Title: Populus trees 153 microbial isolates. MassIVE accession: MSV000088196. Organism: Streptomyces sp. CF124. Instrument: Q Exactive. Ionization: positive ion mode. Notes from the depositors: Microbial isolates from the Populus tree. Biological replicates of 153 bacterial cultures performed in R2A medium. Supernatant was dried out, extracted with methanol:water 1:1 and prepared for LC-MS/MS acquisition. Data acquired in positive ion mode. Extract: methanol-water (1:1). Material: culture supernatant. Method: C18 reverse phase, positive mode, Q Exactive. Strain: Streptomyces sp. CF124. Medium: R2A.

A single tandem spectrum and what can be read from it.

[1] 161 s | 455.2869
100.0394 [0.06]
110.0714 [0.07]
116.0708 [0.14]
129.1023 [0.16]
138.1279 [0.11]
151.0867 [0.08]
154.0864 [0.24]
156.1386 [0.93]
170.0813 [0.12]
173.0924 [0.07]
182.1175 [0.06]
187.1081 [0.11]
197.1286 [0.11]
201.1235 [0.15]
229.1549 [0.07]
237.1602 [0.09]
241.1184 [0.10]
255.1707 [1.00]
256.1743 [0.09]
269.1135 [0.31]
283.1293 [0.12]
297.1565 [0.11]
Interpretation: Tentative composition C22H39N4O6+. Another ion of the same compound would help confirm this. Estimated probability 0.85.
Peak formulas, by exact mass: 100.0394 C4H6NO2+; 110.0714 C5H8N3+; 116.0708 C5H10NO2+; 129.1023 C6H13N2O+; 138.1279 C9H16N+; 151.0867 C8H11N2O+; 154.0864 C8H12NO2+; 156.1386 C9H18NO+; 170.0813 C8H12NO3+; 173.0924 C7H13N2O3+; 182.1175 C10H16NO2+; 187.1081 C8H15N2O3+; 197.1286 C10H17N2O2+; 229.1549 C11H21N2O3+; 237.1602 C13H21N2O2+; 241.1184 C11H17N2O4+; 255.1707 C13H23N2O3+; 269.1135 C12H17N2O5+; 283.1293 C13H19N2O5+; 297.1565 C13H21N4O4+
